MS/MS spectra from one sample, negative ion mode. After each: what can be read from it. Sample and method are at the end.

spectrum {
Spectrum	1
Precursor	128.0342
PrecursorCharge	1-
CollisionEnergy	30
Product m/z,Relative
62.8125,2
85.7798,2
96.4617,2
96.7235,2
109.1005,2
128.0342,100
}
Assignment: Ion formula probably C5H6NO3-. This scan alone may not settle the call. RT 12.3 min.

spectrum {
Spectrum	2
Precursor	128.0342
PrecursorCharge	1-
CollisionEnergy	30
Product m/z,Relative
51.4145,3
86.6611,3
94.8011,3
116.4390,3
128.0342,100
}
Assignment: Ion formula probably C5H6NO3-. This scan alone may not settle the call. RT 12.4 min.

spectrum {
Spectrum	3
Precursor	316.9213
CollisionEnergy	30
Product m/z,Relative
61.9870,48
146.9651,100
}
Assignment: Probably not a sample metabolite as such: salt cluster ion, N4O12Na3-. This scan alone may not settle the call. Estimated probability 0.90. RT 12.5 min.

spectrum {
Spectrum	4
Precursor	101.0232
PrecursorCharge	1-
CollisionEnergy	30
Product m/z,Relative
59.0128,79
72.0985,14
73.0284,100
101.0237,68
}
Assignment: Ion formula probably C4H5O3-. Estimated probability 0.90. RT 12.6 min.
Peaks:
  59.0128 C2H3O2- loss of C2H2O
  73.0284 C3H5O2- loss of CO
  101.0237 C4H5O3- (precursor)

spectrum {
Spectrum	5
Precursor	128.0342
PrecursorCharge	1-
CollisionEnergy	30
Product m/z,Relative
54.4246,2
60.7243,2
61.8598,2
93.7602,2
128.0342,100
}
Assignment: Ion formula probably C5H6NO3-. This scan alone may not settle the call. RT 12.7 min.

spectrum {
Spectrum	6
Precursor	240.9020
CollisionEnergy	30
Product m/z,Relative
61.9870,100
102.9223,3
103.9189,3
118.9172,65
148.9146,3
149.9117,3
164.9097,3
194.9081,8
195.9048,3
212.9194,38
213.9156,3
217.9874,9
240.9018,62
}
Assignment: Reads as inorganic or metal-containing ion. Estimated probability 0.80. RT 12.7 min.

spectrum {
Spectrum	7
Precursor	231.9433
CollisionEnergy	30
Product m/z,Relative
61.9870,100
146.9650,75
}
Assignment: Reads as inorganic or metal-containing ion. Estimated probability 0.80. RT 12.8 min.

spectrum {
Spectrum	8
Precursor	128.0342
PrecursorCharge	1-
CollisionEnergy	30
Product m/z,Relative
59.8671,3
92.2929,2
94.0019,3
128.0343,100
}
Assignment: Ion formula probably C5H6NO3-. This scan alone may not settle the call. RT 12.9 min.

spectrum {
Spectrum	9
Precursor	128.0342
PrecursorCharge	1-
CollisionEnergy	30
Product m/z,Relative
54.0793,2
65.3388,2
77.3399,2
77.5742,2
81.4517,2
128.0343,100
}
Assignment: Ion formula probably C5H6NO3-. This scan alone may not settle the call. RT 12.9 min.

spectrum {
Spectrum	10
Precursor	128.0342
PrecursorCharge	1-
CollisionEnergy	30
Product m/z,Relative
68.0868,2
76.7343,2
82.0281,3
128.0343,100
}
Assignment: The ion is C5H6NO3-. This scan alone may not settle the call. RT 13.0 min.

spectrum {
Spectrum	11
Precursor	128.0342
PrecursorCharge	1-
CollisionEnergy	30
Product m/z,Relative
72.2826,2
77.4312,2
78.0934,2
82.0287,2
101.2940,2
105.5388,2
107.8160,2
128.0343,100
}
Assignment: The ion is C5H6NO3-. This scan alone may not settle the call. RT 13.1 min.

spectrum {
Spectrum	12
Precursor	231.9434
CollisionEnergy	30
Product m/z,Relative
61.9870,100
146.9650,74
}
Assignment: Reads as inorganic or metal-containing ion. Estimated probability 0.80. RT 13.1 min.

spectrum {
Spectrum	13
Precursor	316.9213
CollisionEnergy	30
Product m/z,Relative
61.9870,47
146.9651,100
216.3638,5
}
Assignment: Probably not a sample metabolite as such: salt cluster ion, N4O12Na3-. Estimated probability 0.87. RT 13.1 min.

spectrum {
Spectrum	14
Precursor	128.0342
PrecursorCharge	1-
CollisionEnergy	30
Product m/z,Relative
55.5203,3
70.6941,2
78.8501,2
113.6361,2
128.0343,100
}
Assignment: The ion is C5H6NO3-. This scan alone may not settle the call. RT 13.1 min.

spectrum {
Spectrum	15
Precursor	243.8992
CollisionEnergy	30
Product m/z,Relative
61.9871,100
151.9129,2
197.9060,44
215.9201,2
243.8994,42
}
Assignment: Reads as inorganic or metal-containing ion. This scan alone may not settle the call. Estimated probability 0.78. RT 13.2 min.

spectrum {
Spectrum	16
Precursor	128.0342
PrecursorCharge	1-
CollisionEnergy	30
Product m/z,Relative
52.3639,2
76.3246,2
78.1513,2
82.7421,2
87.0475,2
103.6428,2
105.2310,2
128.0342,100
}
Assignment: The ion is C5H6NO3-. This scan alone may not settle the call. RT 13.2 min.

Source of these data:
Sample origin: Arabidopsis thaliana
MS platform: Thermo Q Exactive HF hybrid Orbitrap
Sample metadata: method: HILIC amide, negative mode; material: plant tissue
Title: Arabidopsis Nit1 knockout metabolomics
